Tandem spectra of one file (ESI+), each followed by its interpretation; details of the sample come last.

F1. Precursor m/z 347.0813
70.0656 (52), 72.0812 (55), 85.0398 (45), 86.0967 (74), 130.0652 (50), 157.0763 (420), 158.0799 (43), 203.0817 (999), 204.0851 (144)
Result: Fragments with one fitting formula: 157.0763 C10H9N2+, 130.0652 C9H8N+, 86.0967 C5H12N+, 72.0812 C4H10N+, 70.0656 C4H8N+. Tentative formulas, best first: C15H15N4O4S+ (91% of fragment height). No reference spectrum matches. RT = 1.8 min

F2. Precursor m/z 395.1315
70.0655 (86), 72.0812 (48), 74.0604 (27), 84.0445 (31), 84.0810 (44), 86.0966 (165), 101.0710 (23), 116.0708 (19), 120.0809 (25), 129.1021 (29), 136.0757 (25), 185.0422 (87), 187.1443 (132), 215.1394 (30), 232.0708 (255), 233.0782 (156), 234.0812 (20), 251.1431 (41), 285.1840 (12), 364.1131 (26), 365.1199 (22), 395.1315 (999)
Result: Precursor loses C6H10O5 to 233.0782. Fragments with one fitting formula: 120.0809 C8H10N+, 116.0708 C5H10NO2+, 101.0710 C4H9N2O+, 86.0966 C5H12N+, 84.0810 C5H10N+, 84.0445 C4H6NO+, 74.0604 C3H8NO+, 72.0812 C4H10N+, 70.0655 C4H8N+. Possible markers: 86.0966 (leucine or isoleucine immonium), 84.0810 (lysine or pipecolate immonium), 70.0655 (proline immonium). Tentative formulas, best first: C15H19N6O7+ (93% of fragment height). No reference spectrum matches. RT = 1.8 min

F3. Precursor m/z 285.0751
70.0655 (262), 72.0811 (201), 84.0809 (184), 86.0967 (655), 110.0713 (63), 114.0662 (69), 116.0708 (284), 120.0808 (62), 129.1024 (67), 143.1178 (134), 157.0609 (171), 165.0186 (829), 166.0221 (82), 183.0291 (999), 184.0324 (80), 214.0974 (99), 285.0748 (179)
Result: Fragments with one fitting formula: 157.0609 C6H9N2O3+, 120.0808 C8H10N+, 116.0708 C5H10NO2+, 86.0967 C5H12N+, 84.0809 C5H10N+, 72.0811 C4H10N+, 70.0655 C4H8N+. Possible markers: 86.0967 (leucine or isoleucine immonium), 84.0809 (lysine or pipecolate immonium), 70.0655 (proline immonium). No formula scored well. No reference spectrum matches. RT = 1.8 min

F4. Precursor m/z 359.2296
70.0655 (70, C4H8N+), 72.0812 (361, C4H10N+), 83.0606 (169, C4H7N2+), 84.0446 (144, C4H6NO+), 84.0811 (46, C5H10N+), 86.0966 (859, C5H12N+), 101.0710 (102, C4H9N2O+), 129.0660 (45, C5H9N2O2+), 129.1025 (47, C6H13N2O+), 132.1021 (999, C6H14NO2+), 133.1055 (65), 138.0915 (90, C8H12NO+), 155.1181 (121, C8H15N2O+), 182.1290 (930, C9H16N3O+), 183.1132 (864, C9H15N2O2+), 184.1167 (81), 200.1396 (411, C9H18N3O2+), 210.1241 (313, C10H16N3O2+), 211.1080 (101, C10H15N2O3+), 228.1346 (170, C10H18N3O3+), 341.2192 (347, C16H29N4O4+ loss of H2O), 342.2202 (68)
Result: [M+H]+ of C16H30N4O5; a weak lead is Gln-Val-Leu, CC(C)CC(NC(=O)C(NC(=O)C(N)CCC(N)=O)C(C)C)C(=O)O or something close to it. (p = 0.52). RT = 1.7 min.
Ranked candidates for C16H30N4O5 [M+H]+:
  Gln-Val-Leu, CC(C)CC(NC(=O)C(NC(=O)C(N)CCC(N)=O)C(C)C)C(=O)O, p=0.33
  Gln-Val-Ile, CCC(C)C(NC(=O)C(NC(=O)C(N)CCC(N)=O)C(C)C)C(=O)O, p=0.12
  other, p=0.55

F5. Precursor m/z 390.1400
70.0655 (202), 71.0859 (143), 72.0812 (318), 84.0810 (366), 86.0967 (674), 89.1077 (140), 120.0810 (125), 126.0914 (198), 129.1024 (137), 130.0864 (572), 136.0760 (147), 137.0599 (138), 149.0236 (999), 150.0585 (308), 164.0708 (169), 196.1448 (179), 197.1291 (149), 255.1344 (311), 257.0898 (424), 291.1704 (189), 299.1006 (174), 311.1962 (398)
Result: Fragments with one fitting formula: 120.0810 C8H10N+, 89.1077 C4H13N2+, 86.0967 C5H12N+, 84.0810 C5H10N+, 72.0812 C4H10N+, 71.0859 C5H11+, 70.0655 C4H8N+. Possible markers: 86.0967 (leucine or isoleucine immonium), 84.0810 (lysine or pipecolate immonium), 70.0655 (proline immonium). Tentative formulas, best first: C13H26N3NaO7P+ (94% of fragment height). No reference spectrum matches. RT = 1.8 min

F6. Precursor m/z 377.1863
60.0450 (62, C2H6NO+), 70.0656 (151, C4H8N+), 72.0812 (118, C4H10N+), 84.0810 (82, C5H10N+), 86.0967 (773, C5H12N+), 87.0555 (66, C3H7N2O+), 88.0395 (48, C3H6NO2+), 104.0529 (52, C4H10NS+), 110.0714 (44, C5H8N3+), 129.1025 (74, C6H13N2O+), 136.0758 (58, C8H10NO+), 141.1024 (141, C7H13N2O+), 150.0591 (67, C5H12NO2S+), 155.1182 (186, C8H15N2O+), 183.1130 (197, C9H15N2O2+), 200.1396 (999, C9H18N3O2+), 201.1429 (85), 209.1320 (45, C8H21N2O2S+), 228.1348 (217, C10H18N3O3+), 251.1432 (53, C10H23N2O3S+), 271.0963 (44), 273.1264 (51, C12H21N2O3S+)
Result: [M+H]+ of C15H28N4O5S; a weak lead is Ile-Asn-Met, CCC(C)C(N)C(=O)NC(CC(N)=O)C(=O)NC(CCSC)C(=O)O or something close to it. Class: Polypeptides. (p = 0.52). RT = 1.8 min

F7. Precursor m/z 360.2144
70.0655 (254, C4H8N+), 72.0812 (579, C4H10N+), 74.0605 (74, C3H8NO+), 84.0446 (195, C4H6NO+), 84.0810 (257, C5H10N+), 86.0966 (999, C5H12N+), 87.1001 (76), 102.0552 (92, C4H8NO2+), 120.0809 (112, C8H10N+), 129.1022 (218, C6H13N2O+), 130.0867 (58, C6H12NO2+), 132.1021 (595, C6H14NO2+), 136.0758 (73, C8H10NO+), 143.1182 (63, C7H15N2O+), 147.1134 (59, C6H15N2O2+), 182.1293 (68, C9H16N3O+), 183.1132 (414, C9H15N2O2+), 197.1294 (82, C10H17N2O2+), 201.1236 (411, C9H17N2O3+), 211.1083 (97, C10H15N2O3+), 228.1351 (61, C10H18N3O3+), 229.1189 (116, C10H17N2O4+)
Result: [M+H]+ of C16H29N3O6; a weak lead is Glu-Val-Ile, CCC(C)C(NC(=O)C(NC(=O)C(N)CCC(=O)O)C(C)C)C(=O)O or something close to it. (p = 0.52). RT = 1.8 min.
Ranked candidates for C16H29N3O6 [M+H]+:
  Glu-Val-Ile, CCC(C)C(NC(=O)C(NC(=O)C(N)CCC(=O)O)C(C)C)C(=O)O, p=0.25
  Glu-Val-Leu, CC(C)CC(NC(=O)C(NC(=O)C(N)CCC(=O)O)C(C)C)C(=O)O, p=0.13
  other, p=0.62

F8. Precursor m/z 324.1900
59.0610 (280, C2H7N2+), 60.0450 (147, C2H6NO+), 70.0655 (565, C4H8N+), 72.0812 (464, C4H10N+), 84.0447 (119, C4H6NO+), 84.0810 (517, C5H10N+), 86.0967 (999, C5H12N+), 120.0807 (408, C8H10N+), 129.1024 (373, C6H13N2O+), 130.0862 (172, C6H12NO2+), 136.0759 (177, C8H10NO+), 147.1132 (125, C6H15N2O2+), 153.1389 (199, C9H17N2+), 157.1340 (127, C8H17N2O+), 164.0707 (251, C9H10NO2+), 173.1290 (360, C8H17N2O2+), 175.1190 (129), 182.0812 (227, C9H12NO3+), 211.1051 (319, C8H16N2NaO3+), 296.1968 (452), 297.1996 (115), 324.1889 (547, C14H27N3NaO4+ precursor)
Result: Ion C14H27N3NaO4+, likely [M+Na]+ of C14H27N3O4; structure open. Another ion of the same compound would help confirm this. (p = 0.85). RT = 1.8 min

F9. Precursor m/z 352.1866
60.0450 (61, C2H6NO+), 70.0655 (250, C4H8N+), 72.0811 (163, C4H10N+), 75.0266 (60), 75.0555 (77, C2H7N2O+), 84.0810 (138, C5H10N+), 86.0966 (999, C5H12N+), 87.0998 (57), 110.0714 (55, C5H8N3+), 120.0807 (78, C8H10N+), 129.1022 (128, C6H13N2O+), 136.0759 (282, C8H10NO+), 143.1180 (739, C7H15N2O+), 149.0599 (67, C9H9O2+), 165.0546 (158, C9H9O3+), 171.1132 (200, C8H15N2O2+), 173.1292 (84, C8H17N2O2+), 182.0814 (327, C9H12NO3+), 216.1025 (153, C13H14NO2+), 239.1034 (111, C11H15N2O4+), 242.0810 (67, C14H12NO3+), 243.0848 (68)
Result: [M+H]+ of C17H25N3O5; a weak lead is Gly-Ile-Tyr, CCC(C)C(NC(=O)CN)C(=O)NC(Cc1ccc(O)cc1)C(=O)O or something close to it. (p = 0.51). RT = 1.8 min.
Ranked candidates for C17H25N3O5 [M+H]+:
  Gly-Leu-Tyr, CC(C)CC(NC(=O)CN)C(=O)NC(Cc1ccc(O)cc1)C(=O)O, p=0.07
  Gly-Ile-Tyr, CCC(C)C(NC(=O)CN)C(=O)NC(Cc1ccc(O)cc1)C(=O)O, p=0.06
  Ile-Gly-Tyr, CCC(C)C(N)C(=O)NCC(=O)NC(Cc1ccc(O)cc1)C(=O)O, p=0.06
  Leu-Gly-Tyr, CC(C)CC(N)C(=O)NCC(=O)NC(Cc1ccc(O)cc1)C(=O)O, p=0.05
  other, p=0.76

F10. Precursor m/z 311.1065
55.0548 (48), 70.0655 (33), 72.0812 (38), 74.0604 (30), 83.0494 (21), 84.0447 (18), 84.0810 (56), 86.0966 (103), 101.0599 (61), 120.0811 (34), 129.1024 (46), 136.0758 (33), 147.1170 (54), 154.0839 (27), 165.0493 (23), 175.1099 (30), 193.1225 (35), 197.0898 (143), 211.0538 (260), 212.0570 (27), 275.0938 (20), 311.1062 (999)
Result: Fragments with one fitting formula: 147.1170 C11H15+, 120.0811 C8H10N+, 86.0966 C5H12N+, 84.0810 C5H10N+, 84.0447 C4H6NO+, 74.0604 C3H8NO+, 72.0812 C4H10N+, 70.0655 C4H8N+, 55.0548 C4H7+. Possible markers: 86.0966 (leucine or isoleucine immonium), 84.0810 (lysine or pipecolate immonium). No formula scored well. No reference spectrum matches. RT = 1.8 min

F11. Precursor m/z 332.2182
72.0812 (146, C4H10N+), 74.0604 (78, C3H8NO+), 86.0966 (58, C5H12N+), 101.0711 (137, C4H9N2O+), 128.1071 (65, C7H14NO+), 129.1024 (61, C6H13N2O+), 173.1287 (999, C8H17N2O2+), 174.1323 (92), 187.1444 (44, C9H19N2O2+), 201.1235 (276, C9H17N2O3+)
Result: Ion C15H30N3O5+, likely [M+H]+ of C15H29N3O5; structure open. (p = 0.97). RT = 1.8 min.
Ranked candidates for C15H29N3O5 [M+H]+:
  Thr-Val-Leu, CC(C)CC(NC(=O)C(NC(=O)C(N)C(C)O)C(C)C)C(=O)O, p=0.20
  Thr-Val-Ile, CCC(C)C(NC(=O)C(NC(=O)C(N)C(C)O)C(C)C)C(=O)O, p=0.14
  other, p=0.66

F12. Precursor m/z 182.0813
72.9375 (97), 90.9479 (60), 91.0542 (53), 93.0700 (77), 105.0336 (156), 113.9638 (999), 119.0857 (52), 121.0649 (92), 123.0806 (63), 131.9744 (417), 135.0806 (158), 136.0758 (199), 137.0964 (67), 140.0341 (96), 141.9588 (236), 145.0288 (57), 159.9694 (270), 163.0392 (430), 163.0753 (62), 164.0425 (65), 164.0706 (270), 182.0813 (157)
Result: Ion C9H12NO3+, likely [M+H]+ of C9H11NO3; structure open. Much of the strong signal is not assigned to this ion. RT = 1.8 min

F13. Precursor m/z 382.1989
60.0449 (86, C2H6NO+), 70.0655 (162, C4H8N+), 72.0811 (107, C4H10N+), 74.0605 (53, C3H8NO+), 84.0811 (99, C5H10N+), 86.0966 (720, C5H12N+), 87.0555 (82, C3H7N2O+), 110.0714 (422, C5H8N3+), 116.0710 (60, C5H10NO2+), 120.0807 (65, C8H10N+), 128.1071 (68, C7H14NO+), 129.1026 (108, C6H13N2O+), 136.0758 (153, C8H10NO+), 165.0548 (68, C9H9O3+), 173.1288 (999, C8H17N2O2+), 174.1322 (106), 178.1344 (74, C10H16N3+), 182.0814 (198, C9H12NO3+), 201.1233 (254, C9H17N2O3+), 223.1557 (175, C10H23O5+), 251.1504 (176, C11H23O6+), 269.1129 (103, C12H17N2O5+)
Result: Ion C18H28N3O6+, likely [M+H]+ of C18H27N3O6; structure open. Class: Polypeptides. (p = 0.99). RT = 1.8 min.
Ranked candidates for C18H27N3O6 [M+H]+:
  Ser-Leu-Tyr, CC(C)CC(NC(=O)C(N)CO)C(=O)NC(Cc1ccc(O)cc1)C(=O)O, p=0.30
  Ser-Ile-Tyr, CCC(C)C(NC(=O)C(N)CO)C(=O)NC(Cc1ccc(O)cc1)C(=O)O, p=0.12
  other, p=0.58

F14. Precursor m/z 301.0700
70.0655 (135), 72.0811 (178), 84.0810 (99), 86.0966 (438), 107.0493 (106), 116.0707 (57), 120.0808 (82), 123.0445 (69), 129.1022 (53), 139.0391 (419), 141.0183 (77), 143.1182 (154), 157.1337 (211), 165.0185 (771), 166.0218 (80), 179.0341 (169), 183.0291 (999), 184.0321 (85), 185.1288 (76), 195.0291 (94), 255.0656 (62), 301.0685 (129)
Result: Fragments with one fitting formula: 123.0445 C7H7O2+, 120.0808 C8H10N+, 116.0707 C5H10NO2+, 86.0966 C5H12N+, 84.0810 C5H10N+, 72.0811 C4H10N+, 70.0655 C4H8N+. Possible markers: 86.0966 (leucine or isoleucine immonium). No formula scored well. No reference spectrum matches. RT = 1.8 min

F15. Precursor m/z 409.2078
70.0655 (251, C4H8N+), 72.0811 (215, C4H10N+), 74.0604 (78, C3H8NO+), 84.0446 (75, C4H6NO+), 84.0809 (126, C5H10N+), 86.0966 (999, C5H12N+), 87.0998 (73), 110.0717 (68, C5H8N3+), 125.0599 (68, C7H9O2+), 129.1027 (141, C6H13N2O+), 136.0758 (184, C8H10NO+), 141.1023 (82, C7H13N2O+), 151.0392 (63, C8H7O3+), 155.1179 (130, C8H15N2O+), 165.0550 (67, C9H9O3+), 166.0865 (59, C9H12NO2+), 182.0811 (57, C9H12NO3+), 183.1133 (148, C9H15N2O2+), 200.1395 (566, C9H18N3O2+), 201.1243 (41, C9H17N2O3+), 201.1429 (78), 228.1348 (117, C10H18N3O3+)
Result: [M+H]+ of C19H28N4O6; a weak lead is Asn-Ile-Tyr, CCC(C)C(NC(=O)C(N)CC(N)=O)C(=O)NC(Cc1ccc(O)cc1)C(=O)O or something close to it. Class: Polypeptides. (p = 0.52). RT = 1.8 min.
Ranked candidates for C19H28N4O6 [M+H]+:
  Asn-Ile-Tyr, CCC(C)C(NC(=O)C(N)CC(N)=O)C(=O)NC(Cc1ccc(O)cc1)C(=O)O, p=0.18
  Asn-Leu-Tyr, CC(C)CC(NC(=O)C(N)CC(N)=O)C(=O)NC(Cc1ccc(O)cc1)C(=O)O, p=0.04
  Ile-Asn-Tyr, CCC(C)C(N)C(=O)NC(CC(N)=O)C(=O)NC(Cc1ccc(O)cc1)C(=O)O, p=0.04
  other, p=0.74

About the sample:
Sample origin: Rattus norvegicus
Instrument: Q Exactive
Material: feces
Project: ONR RatStudy
Accession: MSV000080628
